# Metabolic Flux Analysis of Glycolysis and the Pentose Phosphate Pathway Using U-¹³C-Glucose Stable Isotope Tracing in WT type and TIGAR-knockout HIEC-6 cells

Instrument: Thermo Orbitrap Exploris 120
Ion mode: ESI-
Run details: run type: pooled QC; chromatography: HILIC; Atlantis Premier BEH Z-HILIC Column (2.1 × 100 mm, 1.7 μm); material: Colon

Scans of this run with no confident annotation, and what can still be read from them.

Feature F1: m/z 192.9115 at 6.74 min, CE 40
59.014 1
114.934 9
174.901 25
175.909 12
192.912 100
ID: Likely inorganic or metal-containing ion. Estimated probability 0.80.

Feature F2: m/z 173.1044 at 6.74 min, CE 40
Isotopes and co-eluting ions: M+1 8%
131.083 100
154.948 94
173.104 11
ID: [M-H]- of C6H14N4O2, probably Arginine, NC(N)=NCCCC(N)C(=O)O. Likely class: Carboxylic acids and derivatives. Estimated probability 0.79.
Chance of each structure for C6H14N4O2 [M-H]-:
Arginine, NC(N)=NCCCC(N)C(=O)O (0.79)
something else (0.21)

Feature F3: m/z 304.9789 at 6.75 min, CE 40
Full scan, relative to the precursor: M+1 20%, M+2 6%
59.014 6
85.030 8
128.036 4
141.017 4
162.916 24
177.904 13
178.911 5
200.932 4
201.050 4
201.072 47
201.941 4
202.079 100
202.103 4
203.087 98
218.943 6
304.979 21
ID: No confident formula. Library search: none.

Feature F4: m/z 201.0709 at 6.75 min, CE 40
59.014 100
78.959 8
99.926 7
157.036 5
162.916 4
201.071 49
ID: The ion is C8H15N2P2-. Possibly formed in the source. Much of the strong signal is not assigned to this ion. The spectrum may be mixed.

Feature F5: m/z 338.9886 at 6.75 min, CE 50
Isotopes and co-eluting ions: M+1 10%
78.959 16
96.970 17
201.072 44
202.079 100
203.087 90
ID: Ion formula probably C6H13O12P2-. Much of the strong signal is not assigned to this ion.

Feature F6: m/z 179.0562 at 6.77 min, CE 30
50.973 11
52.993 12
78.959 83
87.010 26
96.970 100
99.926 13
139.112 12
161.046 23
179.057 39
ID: Ion formula probably C6H11O6-. The spectrum may be mixed.

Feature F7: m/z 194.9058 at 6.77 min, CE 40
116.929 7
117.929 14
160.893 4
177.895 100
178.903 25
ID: Likely inorganic or metal-containing ion. Estimated probability 0.80.

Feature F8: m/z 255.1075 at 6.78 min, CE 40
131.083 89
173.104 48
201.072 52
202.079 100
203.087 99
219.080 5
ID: No confident formula. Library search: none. The spectrum may be mixed.

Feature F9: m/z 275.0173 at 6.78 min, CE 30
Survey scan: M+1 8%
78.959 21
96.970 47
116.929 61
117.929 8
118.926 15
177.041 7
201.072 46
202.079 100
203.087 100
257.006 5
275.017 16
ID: The ion is C6H12O10P-. Much of the strong signal is not assigned to this ion.

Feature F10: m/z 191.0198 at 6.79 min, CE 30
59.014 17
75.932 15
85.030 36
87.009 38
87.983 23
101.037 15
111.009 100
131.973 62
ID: Tentatively Citric acid, O=C(O)CC(O)(CC(=O)O)C(=O)O (C6H8O7, [M-H]-). Likely class: Carboxylic acids and derivatives. Estimated probability 0.67. The spectrum may be mixed.
Chance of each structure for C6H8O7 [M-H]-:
Citric acid, O=C(O)CC(O)(CC(=O)O)C(=O)O (0.67)
2-(1-hydroperoxyethenyl)-2-hydroxybutanedioic acid, C=C(OO)C(O)(CC(=O)O)C(=O)O (0.07)
2-[(3R)-3,5,5-trihydroxy-2-oxooxolan-3-yl]acetic acid, O=C(O)CC1(O)CC(O)(O)OC1=O (0.05)
2-(dioxiran-3-ylmethyl)-2-hydroxybutanedioic acid, O=C(O)CC(O)(CC1OO1)C(=O)O (0.04)
something else (0.17)

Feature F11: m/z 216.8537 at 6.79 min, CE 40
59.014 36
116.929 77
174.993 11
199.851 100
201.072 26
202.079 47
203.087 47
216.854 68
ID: Likely inorganic or metal-containing ion. This scan alone may not settle the call. Estimated probability 0.78.

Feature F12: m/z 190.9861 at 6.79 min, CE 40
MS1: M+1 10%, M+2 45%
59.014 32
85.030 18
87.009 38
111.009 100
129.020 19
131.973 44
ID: No confident formula. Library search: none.

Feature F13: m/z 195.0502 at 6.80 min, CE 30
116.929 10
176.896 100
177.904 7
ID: Ion formula probably C6H11O7-. The spectrum may be mixed.

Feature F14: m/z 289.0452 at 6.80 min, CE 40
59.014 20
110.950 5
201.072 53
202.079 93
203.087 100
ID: Formula candidates: C16H14ClOS-, score 0.50. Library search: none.

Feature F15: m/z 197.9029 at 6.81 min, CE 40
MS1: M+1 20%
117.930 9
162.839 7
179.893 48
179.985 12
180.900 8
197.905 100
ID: Likely inorganic or metal-containing ion. Estimated probability 0.80.

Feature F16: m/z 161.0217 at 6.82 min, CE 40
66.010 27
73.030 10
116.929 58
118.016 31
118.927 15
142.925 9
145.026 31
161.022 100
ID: Mass differences fit HNCO to 118.016. No confident formula. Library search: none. The spectrum may be mixed.

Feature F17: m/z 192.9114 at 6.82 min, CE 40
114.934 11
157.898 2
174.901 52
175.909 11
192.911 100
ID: Likely inorganic or metal-containing ion. Estimated probability 0.80.

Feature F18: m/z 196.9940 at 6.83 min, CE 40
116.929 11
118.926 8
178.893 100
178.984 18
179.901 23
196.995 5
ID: Likely inorganic or metal-containing ion. Estimated probability 0.80. The spectrum may be mixed.

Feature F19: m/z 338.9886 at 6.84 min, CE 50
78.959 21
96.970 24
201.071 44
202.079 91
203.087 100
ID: Ion formula probably C6H13O12P2-. Much of the strong signal is not assigned to this ion.

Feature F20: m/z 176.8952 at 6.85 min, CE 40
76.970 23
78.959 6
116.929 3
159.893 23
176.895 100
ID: Likely inorganic or metal-containing ion. This scan alone may not settle the call. Estimated probability 0.78.

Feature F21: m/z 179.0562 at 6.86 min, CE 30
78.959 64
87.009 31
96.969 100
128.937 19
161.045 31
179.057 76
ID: Mass differences fit H2O to 161.045. Ion formula probably C6H11O6-. The spectrum may be mixed.

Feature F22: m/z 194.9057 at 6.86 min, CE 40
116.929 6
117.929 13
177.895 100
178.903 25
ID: Likely inorganic or metal-containing ion. Estimated probability 0.80.

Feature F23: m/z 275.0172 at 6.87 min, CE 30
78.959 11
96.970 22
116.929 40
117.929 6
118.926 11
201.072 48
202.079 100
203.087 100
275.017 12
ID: The ion is C6H12O10P-. Much of the strong signal is not assigned to this ion. The spectrum may be mixed.

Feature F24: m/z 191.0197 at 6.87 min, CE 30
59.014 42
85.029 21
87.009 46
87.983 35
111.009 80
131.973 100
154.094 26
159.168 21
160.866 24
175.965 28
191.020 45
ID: The ion is C6H7O7-. The spectrum may be mixed.

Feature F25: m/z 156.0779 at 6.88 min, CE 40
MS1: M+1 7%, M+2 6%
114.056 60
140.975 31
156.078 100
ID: Ion C6H10N3O2-, likely [M-H]- of C6H11N3O2; structure open. This scan alone may not settle the call. Estimated probability 0.75.
